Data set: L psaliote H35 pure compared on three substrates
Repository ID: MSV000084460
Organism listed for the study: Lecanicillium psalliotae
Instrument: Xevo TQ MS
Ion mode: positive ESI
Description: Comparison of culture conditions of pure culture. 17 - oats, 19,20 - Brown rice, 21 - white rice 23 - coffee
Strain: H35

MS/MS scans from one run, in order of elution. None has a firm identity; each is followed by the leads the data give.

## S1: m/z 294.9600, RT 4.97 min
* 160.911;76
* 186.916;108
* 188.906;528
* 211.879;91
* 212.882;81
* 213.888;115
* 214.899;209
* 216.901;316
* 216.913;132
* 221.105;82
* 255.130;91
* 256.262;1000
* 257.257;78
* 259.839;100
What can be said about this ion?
Likely inorganic or metal-containing ion. (p = 0.65)

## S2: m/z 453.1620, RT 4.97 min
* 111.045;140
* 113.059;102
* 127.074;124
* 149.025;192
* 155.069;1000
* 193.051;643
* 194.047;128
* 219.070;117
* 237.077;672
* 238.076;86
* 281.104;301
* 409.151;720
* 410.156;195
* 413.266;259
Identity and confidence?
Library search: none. Formula: undetermined.

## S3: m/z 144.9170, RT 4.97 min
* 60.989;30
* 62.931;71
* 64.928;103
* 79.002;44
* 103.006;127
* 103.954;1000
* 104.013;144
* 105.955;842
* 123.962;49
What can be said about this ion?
Likely inorganic or metal-containing ion. (p = 0.80)

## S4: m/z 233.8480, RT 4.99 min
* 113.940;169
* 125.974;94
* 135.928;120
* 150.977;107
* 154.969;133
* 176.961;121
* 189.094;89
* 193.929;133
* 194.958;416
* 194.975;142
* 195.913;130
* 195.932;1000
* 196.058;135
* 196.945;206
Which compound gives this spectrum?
Likely inorganic or metal-containing ion. (p = 0.65)

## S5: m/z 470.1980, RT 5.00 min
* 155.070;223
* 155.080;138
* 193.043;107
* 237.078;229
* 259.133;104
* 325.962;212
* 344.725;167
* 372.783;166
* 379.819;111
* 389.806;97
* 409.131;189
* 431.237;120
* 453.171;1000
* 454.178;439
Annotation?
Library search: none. Ranked ion formulas (unconfirmed): C29H28NO5+, score 0.78; C21H32N3O7S+, score 0.11. If C29H28NO5+: assigned ions: 453.171 C29H25O5+, 259.133 C16H19O3+, 155.070 C8H11O3+. Precursor loses NH3 to 453.171.

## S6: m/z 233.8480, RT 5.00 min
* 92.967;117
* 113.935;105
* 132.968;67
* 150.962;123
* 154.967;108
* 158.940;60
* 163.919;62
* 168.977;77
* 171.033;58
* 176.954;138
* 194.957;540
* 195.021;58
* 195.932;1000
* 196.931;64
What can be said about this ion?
Likely inorganic or metal-containing ion. (p = 0.65)

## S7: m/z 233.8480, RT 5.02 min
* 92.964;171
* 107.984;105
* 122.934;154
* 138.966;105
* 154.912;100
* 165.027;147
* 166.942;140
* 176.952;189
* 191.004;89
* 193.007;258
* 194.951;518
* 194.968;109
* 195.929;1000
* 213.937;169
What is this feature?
Likely inorganic or metal-containing ion. (p = 0.65)

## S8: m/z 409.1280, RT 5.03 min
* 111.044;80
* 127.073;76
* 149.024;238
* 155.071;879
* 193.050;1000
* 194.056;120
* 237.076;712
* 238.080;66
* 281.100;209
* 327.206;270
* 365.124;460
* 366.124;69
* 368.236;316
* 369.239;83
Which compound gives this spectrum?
Best ion formula, uncertain: C21H22NaO7+. This scan alone may not settle the call. (p = 0.77).
Peaks:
  237.076 = C12H13O5+
  193.050 = C10H9O4+
  155.071 = C8H11O3+
  149.024 = C8H5O3+
  127.073 = C5H12NaO2+
  111.044 = C6H7O2+

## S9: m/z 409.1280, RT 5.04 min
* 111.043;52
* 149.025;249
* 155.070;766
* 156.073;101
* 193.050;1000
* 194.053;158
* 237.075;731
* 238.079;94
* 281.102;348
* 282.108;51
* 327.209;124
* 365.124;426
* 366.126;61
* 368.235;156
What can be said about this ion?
Best ion formula, uncertain: C21H22NaO7+. This scan alone may not settle the call. (p = 0.78).
Peaks:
  281.102 = C14H17O6+
  237.075 = C12H13O5+
  193.050 = C10H9O4+
  155.070 = C8H11O3+
  111.043 = C6H7O2+

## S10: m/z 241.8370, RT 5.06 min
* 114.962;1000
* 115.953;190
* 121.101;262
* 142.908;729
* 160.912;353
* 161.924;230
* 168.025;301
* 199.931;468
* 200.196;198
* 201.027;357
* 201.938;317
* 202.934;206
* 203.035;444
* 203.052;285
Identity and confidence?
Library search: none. Formula: undetermined.

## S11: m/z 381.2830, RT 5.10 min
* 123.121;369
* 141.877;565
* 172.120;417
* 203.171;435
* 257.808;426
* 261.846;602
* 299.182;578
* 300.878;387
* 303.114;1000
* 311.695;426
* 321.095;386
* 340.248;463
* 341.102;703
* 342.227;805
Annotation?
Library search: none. Formula: undetermined.

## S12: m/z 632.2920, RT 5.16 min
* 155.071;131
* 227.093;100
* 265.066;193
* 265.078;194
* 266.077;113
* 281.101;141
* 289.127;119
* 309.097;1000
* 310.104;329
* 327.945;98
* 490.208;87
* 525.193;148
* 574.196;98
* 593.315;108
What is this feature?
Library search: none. Formula: undetermined.

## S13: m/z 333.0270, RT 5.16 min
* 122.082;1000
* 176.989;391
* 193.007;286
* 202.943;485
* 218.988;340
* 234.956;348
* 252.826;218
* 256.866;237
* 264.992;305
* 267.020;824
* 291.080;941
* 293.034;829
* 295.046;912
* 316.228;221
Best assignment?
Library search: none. Formula: undetermined.

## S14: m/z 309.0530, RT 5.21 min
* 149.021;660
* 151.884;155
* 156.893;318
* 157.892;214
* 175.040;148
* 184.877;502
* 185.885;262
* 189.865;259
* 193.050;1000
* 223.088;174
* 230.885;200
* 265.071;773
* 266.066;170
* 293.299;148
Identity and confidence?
Best ion formula, uncertain: C16H14KO4+.

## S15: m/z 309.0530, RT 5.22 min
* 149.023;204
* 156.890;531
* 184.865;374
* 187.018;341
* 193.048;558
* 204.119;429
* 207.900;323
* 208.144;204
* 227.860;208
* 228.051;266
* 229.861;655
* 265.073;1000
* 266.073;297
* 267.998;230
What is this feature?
Best ion formula, uncertain: C16H14KO4+.
